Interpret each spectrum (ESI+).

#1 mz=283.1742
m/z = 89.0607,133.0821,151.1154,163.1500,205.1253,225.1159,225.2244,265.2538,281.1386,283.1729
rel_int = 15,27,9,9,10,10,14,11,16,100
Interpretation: Composition C12H27O7+; not identified further. This scan alone may not settle the call. Retention 2.1 min.

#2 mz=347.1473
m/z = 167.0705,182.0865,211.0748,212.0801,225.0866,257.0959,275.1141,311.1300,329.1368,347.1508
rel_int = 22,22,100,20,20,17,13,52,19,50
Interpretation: Likely formula C19H22O6 ([M+H]+, ion C19H23O6+). Retention 2.5 min.

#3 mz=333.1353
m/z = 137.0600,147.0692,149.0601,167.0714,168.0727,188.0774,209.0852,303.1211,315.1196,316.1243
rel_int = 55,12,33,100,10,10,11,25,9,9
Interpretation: Composition C18H21O6+; not identified further. This scan alone may not settle the call. Retention 2.3 min.

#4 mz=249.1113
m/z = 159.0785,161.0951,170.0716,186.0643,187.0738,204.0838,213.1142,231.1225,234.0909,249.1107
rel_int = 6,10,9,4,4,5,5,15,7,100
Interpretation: Tentative composition C14H17O4+. Retention 2.6 min.

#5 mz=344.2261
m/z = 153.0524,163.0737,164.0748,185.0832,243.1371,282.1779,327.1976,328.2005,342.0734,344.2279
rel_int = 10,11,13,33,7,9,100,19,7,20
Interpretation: Tentative composition C14H34NO8+. This scan alone may not settle the call. Retention 2.2 min.

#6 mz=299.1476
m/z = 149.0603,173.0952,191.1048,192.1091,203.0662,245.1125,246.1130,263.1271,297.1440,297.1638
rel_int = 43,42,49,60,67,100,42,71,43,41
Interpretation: Tentative composition C15H23O6+. This scan alone may not settle the call. Much of the strong signal is not assigned to this ion. Retention 2.5 min.

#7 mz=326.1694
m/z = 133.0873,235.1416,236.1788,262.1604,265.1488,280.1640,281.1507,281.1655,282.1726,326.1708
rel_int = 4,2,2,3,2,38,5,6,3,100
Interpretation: Likely formula C15H23N3O5 ([M+H]+, ion C15H24N3O5+). Likely class: Carboxylic acids and derivatives. This scan alone may not settle the call. (p = 0.75). Retention 2.1 min.
Peaks: 326.1708 = precursor | 281.1507 = C14H21N2O4+ | 280.1640 = C14H22N3O3+
Structure candidates for C15H23N3O5 [M+H]+, most likely first: O=C(O)CCCCCCCC(=O)NC(Cc1cnc[nH]1)C(=O)O (in silico), p=0.14 | none of these, p=0.86

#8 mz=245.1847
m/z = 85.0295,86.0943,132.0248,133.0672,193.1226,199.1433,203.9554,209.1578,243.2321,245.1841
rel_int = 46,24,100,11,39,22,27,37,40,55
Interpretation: Composition C12H25N2O3+; not identified further. This scan alone may not settle the call. Much of the strong signal is not assigned to this ion. Retention 2.0 min.

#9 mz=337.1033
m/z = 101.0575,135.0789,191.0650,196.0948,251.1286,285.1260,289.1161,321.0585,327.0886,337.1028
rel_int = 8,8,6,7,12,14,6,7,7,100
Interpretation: Composition C18H18NaO5+; not identified further. Another ion of the same compound would help confirm this. Retention 2.5 min.

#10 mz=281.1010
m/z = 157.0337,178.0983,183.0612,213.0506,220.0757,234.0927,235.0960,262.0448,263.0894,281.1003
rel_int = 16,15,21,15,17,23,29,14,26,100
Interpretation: Tentative composition C14H17O6+. May be an in-source fragment. Much of the strong signal is not assigned to this ion. Retention 2.3 min.

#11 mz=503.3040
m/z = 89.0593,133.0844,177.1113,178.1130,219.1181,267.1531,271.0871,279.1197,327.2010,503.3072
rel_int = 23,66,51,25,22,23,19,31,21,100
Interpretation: Composition C22H47O12+; not identified further. Much of the strong signal is not assigned to this ion. Retention 2.6 min.

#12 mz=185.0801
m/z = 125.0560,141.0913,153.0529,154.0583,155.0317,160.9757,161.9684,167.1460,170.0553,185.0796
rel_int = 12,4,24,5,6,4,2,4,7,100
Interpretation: Composition C9H13O4+; not identified further. This scan alone may not settle the call. Retention 2.2 min.

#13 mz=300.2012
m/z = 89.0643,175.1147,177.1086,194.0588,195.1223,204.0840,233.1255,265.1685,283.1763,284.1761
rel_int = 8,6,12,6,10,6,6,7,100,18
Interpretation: Tentative composition C12H30NO7+. Another ion of the same compound would help confirm this. (p = 0.54). Retention 2.1 min.
Peaks: 283.1763 = C12H27O7+ | 195.1223 = C8H19O5+

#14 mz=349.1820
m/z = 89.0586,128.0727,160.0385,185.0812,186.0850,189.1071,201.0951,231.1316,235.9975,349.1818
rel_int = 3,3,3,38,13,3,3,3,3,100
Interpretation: [M+Na]+ of C14H30O8, probably heptaethylene glycol, OCCOCCOCCOCCOCCOCCOCCO. Another ion of the same compound would help confirm this. (p = 0.83). Retention 2.1 min.
Peaks: 349.1818 = precursor | 185.0812 = C9H13O4+ | 89.0586 = C4H9O2+ (*CCOCCO)

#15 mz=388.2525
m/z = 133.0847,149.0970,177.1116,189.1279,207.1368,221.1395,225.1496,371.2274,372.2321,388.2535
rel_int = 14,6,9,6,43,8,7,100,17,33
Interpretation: [M+NH4]+ of C16H34O9, probably Octaethylene glycol, OCCOCCOCCOCCOCCOCCOCCOCCO. Likely class: Organooxygen compounds. (p = 0.81). Retention 2.4 min.
Peaks: 388.2535 = precursor | 371.2274 = C16H35O9+ | 225.1496 = C13H21O3+ | 207.1368 = C13H19O2+ | 189.1279 = C13H17O+ | 177.1116 = C8H17O4+ (*CCOCCOCCOCCO) | 149.0970 = C10H13O+ | 133.0847 = C6H13O3+ (*CCOCCOCCO)
Structure candidates for C16H34O9 [M+NH4]+, most likely first: Octaethylene glycol, OCCOCCOCCOCCOCCOCCOCCOCCO, p=0.81 | none of these, p=0.19

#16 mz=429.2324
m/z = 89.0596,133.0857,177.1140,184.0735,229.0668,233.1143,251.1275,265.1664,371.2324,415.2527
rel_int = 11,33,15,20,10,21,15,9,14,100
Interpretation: Composition C18H37O11+; not identified further. This scan alone may not settle the call. Much of the strong signal is not assigned to this ion. Retention 2.5 min.

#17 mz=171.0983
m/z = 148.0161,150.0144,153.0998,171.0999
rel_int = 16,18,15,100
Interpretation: Tentative composition C7H16NaO3+. This scan alone may not settle the call. Retention 2.0 min.

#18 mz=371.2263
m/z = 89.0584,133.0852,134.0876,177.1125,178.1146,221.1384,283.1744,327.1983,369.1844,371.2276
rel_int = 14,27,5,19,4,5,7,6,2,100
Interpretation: [M+H]+ of C16H34O9, probably Octaethylene glycol, OCCOCCOCCOCCOCCOCCOCCOCCO. Likely class: Organooxygen compounds. (p = 0.83). Retention 2.4 min.
Peaks: 371.2276 = precursor | 327.1983 = C14H31O8+ | 283.1744 = C12H27O7+ (*OCCOCCOCCOCCOCCOCCO) | 221.1384 = C10H21O5+ (*CCOCCOCCOCCOCCO) | 177.1125 = C8H17O4+ (*CCOCCOCCOCCO) | 133.0852 = C6H13O3+ (*CCOCCOCCO) | 89.0584 = C4H9O2+ (*CCOCCO)
Structure candidates for C16H34O9 [M+H]+, most likely first: Octaethylene glycol, OCCOCCOCCOCCOCCOCCOCCOCCO, p=0.83 | none of these, p=0.17

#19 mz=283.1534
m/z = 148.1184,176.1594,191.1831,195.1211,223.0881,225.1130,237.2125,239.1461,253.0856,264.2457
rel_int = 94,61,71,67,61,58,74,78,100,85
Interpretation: No annotation. Retention 2.0 min.

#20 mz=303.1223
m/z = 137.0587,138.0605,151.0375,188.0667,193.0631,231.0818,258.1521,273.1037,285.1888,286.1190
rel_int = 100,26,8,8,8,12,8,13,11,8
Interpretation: Likely formula C17H18O5 ([M+H]+, ion C17H19O5+). (p = 0.82). Retention 2.2 min.
Peaks: 231.0818 = C17H11O+ | 193.0631 = C14H9O+ | 151.0375 = C8H7O3+ | 137.0587 = C8H9O2+

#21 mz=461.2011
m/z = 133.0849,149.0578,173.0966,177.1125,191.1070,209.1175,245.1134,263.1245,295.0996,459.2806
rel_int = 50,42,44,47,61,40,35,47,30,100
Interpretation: Composition C21H33O11+; not identified further. This scan alone may not settle the call. (p = 0.97). Retention 2.6 min.
Peaks: 295.0996 = C11H19O9+ | 209.1175 = C12H17O3+ | 191.1070 = C12H15O2+ | 177.1125 = C8H17O4+ | 173.0966 = C12H13O+ | 133.0849 = C6H13O3+

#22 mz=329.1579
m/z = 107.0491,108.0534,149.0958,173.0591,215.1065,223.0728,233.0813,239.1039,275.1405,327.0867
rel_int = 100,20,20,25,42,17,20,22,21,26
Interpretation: Composition C16H25O7+; not identified further. This scan alone may not settle the call. Much of the strong signal is not assigned to this ion. Retention 2.4 min.

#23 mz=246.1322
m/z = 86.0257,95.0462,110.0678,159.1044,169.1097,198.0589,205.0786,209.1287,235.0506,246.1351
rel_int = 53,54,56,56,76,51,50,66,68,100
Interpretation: Tentative composition C11H20NO5+. This scan alone may not settle the call. Retention 2.1 min.

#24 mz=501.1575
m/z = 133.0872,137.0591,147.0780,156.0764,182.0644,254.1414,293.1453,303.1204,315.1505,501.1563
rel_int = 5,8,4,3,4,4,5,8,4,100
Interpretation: Tentative composition C20H30NaO13+. This scan alone may not settle the call. Retention 2.2 min.

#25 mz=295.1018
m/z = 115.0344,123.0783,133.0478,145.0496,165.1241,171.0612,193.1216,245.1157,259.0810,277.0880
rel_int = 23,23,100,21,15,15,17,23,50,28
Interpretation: Likely formula C11H18O9 ([M+H]+, ion C11H19O9+). Much of the strong signal is not assigned to this ion. Retention 2.6 min.

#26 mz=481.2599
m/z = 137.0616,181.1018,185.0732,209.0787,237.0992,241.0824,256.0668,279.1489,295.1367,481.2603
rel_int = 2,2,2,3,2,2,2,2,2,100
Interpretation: Tentative composition C20H42NaO11+. Another ion of the same compound would help confirm this. Retention 2.4 min.

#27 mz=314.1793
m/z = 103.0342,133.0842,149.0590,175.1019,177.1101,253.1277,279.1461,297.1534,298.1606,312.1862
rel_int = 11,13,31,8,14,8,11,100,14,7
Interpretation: Likely formula C12H24O8 ([M+NH4]+, ion C12H28NO8+). This scan alone may not settle the call. (p = 0.90). Retention 2.1 min.
Peaks: 297.1534 = C12H25O8+ | 253.1277 = C10H21O7+ | 149.0590 = C9H9O2+

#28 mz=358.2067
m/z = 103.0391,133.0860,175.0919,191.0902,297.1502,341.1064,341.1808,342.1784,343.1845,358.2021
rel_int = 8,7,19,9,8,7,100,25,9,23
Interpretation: Likely formula C15H27N5O5 ([M+H]+, ion C15H28N5O5+). This scan alone may not settle the call. (p = 0.77). Retention 2.3 min.
Peaks: 342.1784 = C14H24N5O5+ | 341.1808 = C15H25N4O5+ | 191.0902 = C8H15O5+ | 133.0860 = C6H13O3+ | 103.0391 = C4H7O3+
Structure candidates for C15H27N5O5 [M+H]+, most likely first: CC(C)=CCN(CC1CCOC1)C(=N[N+](=O)[O-])N(C)CC(N)C(=O)O, p=0.11 | none of these, p=0.89

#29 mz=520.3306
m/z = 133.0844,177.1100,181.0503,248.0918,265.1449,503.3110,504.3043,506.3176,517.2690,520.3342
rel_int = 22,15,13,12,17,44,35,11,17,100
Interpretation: Tentative composition C22H50NO12+. This scan alone may not settle the call. Retention 2.5 min.

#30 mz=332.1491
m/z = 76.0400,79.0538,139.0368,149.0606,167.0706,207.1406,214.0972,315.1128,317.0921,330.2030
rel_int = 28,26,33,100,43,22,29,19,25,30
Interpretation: Composition C18H22NO5+; not identified further. Retention 2.0 min.

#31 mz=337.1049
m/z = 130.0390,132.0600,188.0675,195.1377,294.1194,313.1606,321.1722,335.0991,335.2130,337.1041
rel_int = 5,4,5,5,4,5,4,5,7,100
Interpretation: Composition C18H18NaO5+; not identified further. Another ion of the same compound would help confirm this. Retention 2.2 min.

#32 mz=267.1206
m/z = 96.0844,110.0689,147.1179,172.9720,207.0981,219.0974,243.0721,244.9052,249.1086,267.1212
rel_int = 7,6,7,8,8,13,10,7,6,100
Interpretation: Tentative composition C14H19O5+. This spectrum alone may not be enough to confirm it. Retention 2.0 min.

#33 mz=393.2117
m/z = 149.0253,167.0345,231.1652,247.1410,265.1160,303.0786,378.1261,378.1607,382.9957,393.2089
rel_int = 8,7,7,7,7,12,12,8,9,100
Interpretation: Tentative composition C16H34NaO9+. Another ion of the same compound would help confirm this. Retention 2.0 min.

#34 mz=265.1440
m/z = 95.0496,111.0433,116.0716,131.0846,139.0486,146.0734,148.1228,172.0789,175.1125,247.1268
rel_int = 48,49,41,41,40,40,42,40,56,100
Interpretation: Small ions: 116.0716 C5H10NO2+. Retention 2.1 min.

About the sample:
Species: Homo sapiens
MS platform: maXis
Preparation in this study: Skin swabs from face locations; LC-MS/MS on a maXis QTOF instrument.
Material: facial skin swab
Time: day 1, 4 hours after first use
Treatment: Colgate facial cleanser
Dataset: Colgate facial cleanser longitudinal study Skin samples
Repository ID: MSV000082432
